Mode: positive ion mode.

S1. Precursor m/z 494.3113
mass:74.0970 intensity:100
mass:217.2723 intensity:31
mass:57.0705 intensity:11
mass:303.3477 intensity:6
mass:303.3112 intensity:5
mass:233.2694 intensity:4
Tentative composition C27H44NO7+. This ion alone may not settle the call. Confidence 0.70. It comes off at 8.6 min.
Annotated peaks: m/z 57.0705 C4H9+ | m/z 74.0970 C4H12N+

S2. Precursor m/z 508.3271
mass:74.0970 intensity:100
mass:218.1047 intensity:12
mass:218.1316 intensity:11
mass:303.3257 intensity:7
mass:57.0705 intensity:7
Tentative composition C28H46NO7+. This ion alone may not settle the call. Confidence 0.71. It comes off at 8.6 min.
Annotated peaks: m/z 57.0705 C4H9+ | m/z 74.0970 C4H12N+ | m/z 218.1316 C14H18O2+•

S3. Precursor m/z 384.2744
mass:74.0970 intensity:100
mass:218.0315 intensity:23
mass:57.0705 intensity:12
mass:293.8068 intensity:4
Tentative composition C21H38NO5+. Confidence 0.90. It comes off at 8.6 min.
Annotated peaks: m/z 57.0705 C4H9+ | m/z 74.0970 C4H12N+

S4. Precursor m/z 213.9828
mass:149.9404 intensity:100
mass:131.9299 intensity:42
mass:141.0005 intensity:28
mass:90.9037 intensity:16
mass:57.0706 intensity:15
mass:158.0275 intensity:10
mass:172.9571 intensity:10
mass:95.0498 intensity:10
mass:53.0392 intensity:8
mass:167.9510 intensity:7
Reads as inorganic or metal-containing ion. This scan alone may not settle the call. Confidence 0.78. It comes off at 8.6 min.

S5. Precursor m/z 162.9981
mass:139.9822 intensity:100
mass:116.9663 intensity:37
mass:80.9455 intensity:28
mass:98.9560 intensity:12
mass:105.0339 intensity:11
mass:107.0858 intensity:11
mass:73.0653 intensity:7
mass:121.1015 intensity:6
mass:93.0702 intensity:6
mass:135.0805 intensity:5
Reads as inorganic or metal-containing ion. Confidence 0.80. It comes off at 8.7 min.

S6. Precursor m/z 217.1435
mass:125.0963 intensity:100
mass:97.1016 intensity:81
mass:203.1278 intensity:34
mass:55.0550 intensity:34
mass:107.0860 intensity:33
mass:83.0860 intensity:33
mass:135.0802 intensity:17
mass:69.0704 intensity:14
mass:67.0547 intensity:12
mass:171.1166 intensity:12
[M+H]+ of C11H20O4; a weak lead is 10-Methoxy-10-oxodecanoic acid, COC(=O)CCCCCCCCC(=O)O or something close to it. Confidence 0.54. It comes off at 8.6 min.
Chance of each structure for C11H20O4 [M+H]+: Dimethyl azelate, COC(=O)CCCCCCCC(=O)OC (16%) | azelaic acid monoethyl ester, CCOC(=O)CCCCCCCC(=O)O (7%) | 10-Methoxy-10-oxodecanoic acid, COC(=O)CCCCCCCCC(=O)O (6%) | not listed (71%)
Annotated peaks: m/z 55.0550 C4H7+ | m/z 67.0547 C5H7+ | m/z 69.0704 C5H9+ | m/z 83.0860 C6H11+ | m/z 97.1016 C7H13+ | m/z 107.0860 C8H11+ | m/z 125.0963 C8H13O+ loss of C3H8O3 | m/z 135.0802 C9H11O+ loss of C2H10O3 | m/z 203.1278 C10H19O4+ loss of CH2

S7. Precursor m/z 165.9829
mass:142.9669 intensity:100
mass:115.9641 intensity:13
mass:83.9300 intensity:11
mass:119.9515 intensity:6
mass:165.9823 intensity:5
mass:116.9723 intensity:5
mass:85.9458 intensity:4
Reads as inorganic or metal-containing ion. This scan alone may not settle the call. Confidence 0.78. It comes off at 8.6 min.

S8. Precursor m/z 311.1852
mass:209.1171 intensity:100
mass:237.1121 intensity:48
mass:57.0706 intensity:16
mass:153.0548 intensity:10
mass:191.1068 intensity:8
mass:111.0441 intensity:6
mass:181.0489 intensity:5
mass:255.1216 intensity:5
C17H27O5+; most likely C17H26O5 as [M+H]+. No structure assigned. Confidence 0.88. It comes off at 8.6 min.
Annotated peaks: m/z 57.0706 C4H9+ | m/z 111.0441 C6H7O2+ | m/z 153.0548 C8H9O3+ | m/z 191.1068 C12H15O2+ | m/z 209.1171 C12H17O3+ | m/z 237.1121 C13H17O4+ loss of C4H10O

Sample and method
Source given for the study: environmental samples
Acquired on: Q Exactive
Material: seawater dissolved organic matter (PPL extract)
Setting: shipboard incubation experiment
Method: LC-MS/MS positive mode, Q Exactive
Data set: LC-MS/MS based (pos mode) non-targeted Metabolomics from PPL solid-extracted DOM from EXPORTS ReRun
